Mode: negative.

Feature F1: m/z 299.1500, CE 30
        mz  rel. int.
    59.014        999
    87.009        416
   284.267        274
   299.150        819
Best ion formula, uncertain: C15H23O6-. (p = 0.54) The spectrum may be mixed. Eluted at 8.7 min.

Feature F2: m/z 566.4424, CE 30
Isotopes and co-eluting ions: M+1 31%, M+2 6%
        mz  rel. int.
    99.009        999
Best ion formula, uncertain: C33H60NO6-. (p = 0.55). Eluted at 8.7 min.

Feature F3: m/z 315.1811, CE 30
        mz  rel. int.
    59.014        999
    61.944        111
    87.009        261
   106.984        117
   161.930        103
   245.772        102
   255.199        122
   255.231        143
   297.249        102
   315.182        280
The ion is C16H27O6-. This scan alone may not settle the call. (p = 0.97) The spectrum may be mixed. Eluted at 8.7 min.

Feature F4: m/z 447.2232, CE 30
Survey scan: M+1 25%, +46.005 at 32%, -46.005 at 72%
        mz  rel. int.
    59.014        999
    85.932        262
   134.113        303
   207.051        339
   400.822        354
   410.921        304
Best ion formula, uncertain: C21H35O10-. (p = 0.78). Eluted at 8.7 min.

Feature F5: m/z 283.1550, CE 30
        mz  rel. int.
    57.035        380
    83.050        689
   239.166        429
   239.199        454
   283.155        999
Best ion formula, uncertain: C15H23O5-. This scan alone may not settle the call. (p = 0.86) The spectrum may be mixed. Eluted at 8.7 min.

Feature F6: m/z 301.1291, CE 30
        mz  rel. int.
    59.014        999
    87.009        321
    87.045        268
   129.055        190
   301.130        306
Best ion formula, uncertain: C14H21O7-. (p = 0.68) The spectrum may be mixed. Eluted at 8.7 min.

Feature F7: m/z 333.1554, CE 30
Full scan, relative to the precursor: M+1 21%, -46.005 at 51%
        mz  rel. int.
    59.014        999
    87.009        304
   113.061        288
Fragment formulas: 113.061 C6H9O2-, 87.009 C3H3O3-, 59.014 C2H3O2-. Best ion formula, uncertain: C15H25O8-. (p = 0.81). Eluted at 8.7 min.

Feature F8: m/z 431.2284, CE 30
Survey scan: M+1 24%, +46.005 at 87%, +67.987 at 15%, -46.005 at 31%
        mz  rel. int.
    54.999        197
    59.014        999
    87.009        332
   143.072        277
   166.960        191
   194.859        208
Best ion formula, uncertain: C21H35O9-. (p = 0.68). Eluted at 8.7 min.

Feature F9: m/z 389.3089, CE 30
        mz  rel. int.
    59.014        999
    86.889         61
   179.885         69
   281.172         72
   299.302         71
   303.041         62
Ranked ion formulas (unconfirmed): C22H45O3S- 0.26. The spectrum may be mixed. Eluted at 8.7 min.

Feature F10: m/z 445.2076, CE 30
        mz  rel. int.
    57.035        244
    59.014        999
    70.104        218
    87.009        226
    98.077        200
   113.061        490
Best ion formula, uncertain: C21H33O10-. (p = 0.62) The spectrum may be mixed. Eluted at 8.7 min.

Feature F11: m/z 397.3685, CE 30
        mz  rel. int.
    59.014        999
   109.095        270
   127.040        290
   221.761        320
Best ion formula, uncertain: C25H49O3-. This scan alone may not settle the call. (p = 0.84) The spectrum may be mixed. Eluted at 8.7 min.

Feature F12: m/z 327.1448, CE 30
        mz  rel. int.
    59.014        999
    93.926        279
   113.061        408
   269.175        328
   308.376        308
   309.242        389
Best ion formula, uncertain: C16H23O7-. This scan alone may not settle the call. (p = 0.83) The spectrum may be mixed. Eluted at 8.7 min.

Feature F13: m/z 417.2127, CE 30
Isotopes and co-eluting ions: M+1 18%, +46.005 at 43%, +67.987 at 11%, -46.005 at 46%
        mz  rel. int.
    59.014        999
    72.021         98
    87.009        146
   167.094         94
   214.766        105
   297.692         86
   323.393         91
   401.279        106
Best ion formula, uncertain: C20H33O9-. (p = 0.59). Eluted at 8.7 min.

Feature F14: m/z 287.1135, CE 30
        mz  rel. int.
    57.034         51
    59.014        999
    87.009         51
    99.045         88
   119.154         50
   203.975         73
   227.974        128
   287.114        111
Best ion formula, uncertain: C13H19O7-. (p = 0.56) The spectrum may be mixed. Eluted at 8.7 min.

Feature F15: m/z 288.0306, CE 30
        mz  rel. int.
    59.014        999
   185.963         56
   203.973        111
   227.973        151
Ranked ion formulas (unconfirmed): C11H12Cl2N3O2- 0.58. The first would be C11H13Cl2N3O2 as [M-H]-. The spectrum may be mixed. Eluted at 8.7 min.

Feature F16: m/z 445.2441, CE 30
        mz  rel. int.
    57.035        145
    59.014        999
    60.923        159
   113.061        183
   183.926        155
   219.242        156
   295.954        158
Best ion formula, uncertain: C22H37O9-. This scan alone may not settle the call. (p = 0.74) The spectrum may be mixed. Eluted at 8.7 min.

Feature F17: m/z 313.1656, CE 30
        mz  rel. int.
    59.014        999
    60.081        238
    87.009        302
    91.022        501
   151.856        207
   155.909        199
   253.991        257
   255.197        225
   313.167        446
Best ion formula, uncertain: C16H25O6-. This scan alone may not settle the call. The spectrum may be mixed. Eluted at 8.7 min.

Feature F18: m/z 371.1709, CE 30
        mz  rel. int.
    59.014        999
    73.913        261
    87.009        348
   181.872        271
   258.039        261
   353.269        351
Best ion formula, uncertain: C18H27O8-. (p = 0.80) The spectrum may be mixed. Eluted at 8.7 min.

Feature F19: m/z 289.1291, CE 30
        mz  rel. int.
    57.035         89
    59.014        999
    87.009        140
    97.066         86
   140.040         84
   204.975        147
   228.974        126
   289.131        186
Best ion formula, uncertain: C13H21O7-. (p = 0.80) The spectrum may be mixed. Eluted at 8.7 min.

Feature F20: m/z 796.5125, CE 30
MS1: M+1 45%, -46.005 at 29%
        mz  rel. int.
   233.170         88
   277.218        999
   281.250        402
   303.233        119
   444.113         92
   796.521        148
Fragments: 303.233 C20H31O2-, 277.218 C18H29O2-. Best ion formula, uncertain: C43H75NO10P-. (p = 0.65). Eluted at 8.7 min.

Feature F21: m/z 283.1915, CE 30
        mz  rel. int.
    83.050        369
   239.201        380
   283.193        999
The ion is C16H27O4-. This scan alone may not settle the call. (p = 0.96) The spectrum may be mixed. Eluted at 8.7 min.

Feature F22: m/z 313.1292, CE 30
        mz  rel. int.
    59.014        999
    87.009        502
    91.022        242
Best ion formula, uncertain: C15H21O7-. This scan alone may not settle the call. (p = 0.83) The spectrum may be mixed. Eluted at 8.7 min.

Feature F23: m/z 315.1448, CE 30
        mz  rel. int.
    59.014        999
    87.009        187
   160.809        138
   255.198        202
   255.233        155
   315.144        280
Best ion formula, uncertain: C15H23O7-. (p = 0.57) The spectrum may be mixed. Eluted at 8.7 min.

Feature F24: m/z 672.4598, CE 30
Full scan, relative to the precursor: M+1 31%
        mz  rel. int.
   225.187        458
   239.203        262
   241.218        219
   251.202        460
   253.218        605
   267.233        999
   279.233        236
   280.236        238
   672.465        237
Ion C36H67NO8P-, likely [M-H]- of C36H68NO8P; structure open. Class: Glycerophospholipids. (p = 0.89). Eluted at 8.7 min.

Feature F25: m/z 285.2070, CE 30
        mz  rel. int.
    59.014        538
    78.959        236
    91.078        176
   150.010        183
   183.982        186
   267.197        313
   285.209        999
Best ion formula, uncertain: C16H29O4-. (p = 0.88) The spectrum may be mixed. Eluted at 8.7 min.

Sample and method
Organism or sample type: Caenorhabditis elegans
Instrument: Thermo Orbitrap ID-X Tribrid
Study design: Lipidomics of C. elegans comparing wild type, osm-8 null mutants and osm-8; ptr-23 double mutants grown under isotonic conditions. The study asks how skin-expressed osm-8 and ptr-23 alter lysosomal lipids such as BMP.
Medium: NGM plates with OP50, 51 mM NaCl
Genotype: wild type
Material: whole worms (day 1 adults)
Method: negative mode lipidomics, C18
Time: day 1 adult
Project: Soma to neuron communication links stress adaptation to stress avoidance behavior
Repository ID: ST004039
